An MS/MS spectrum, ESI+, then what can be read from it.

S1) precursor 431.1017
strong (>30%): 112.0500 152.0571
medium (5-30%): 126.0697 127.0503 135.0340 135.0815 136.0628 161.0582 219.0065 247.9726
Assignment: Low-mass fragments fit 112.0500 C4H6N3O+. Formula: undetermined. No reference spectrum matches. It comes off at 2.7 min.

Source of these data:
Species named by the depositors: Pseudomonas aeruginosa group
Instrument: maXis
Run details: material: sputum culture in artificial CF medium; setting: pH 6; health: cystic fibrosis
Title: WinCF pH Experiments
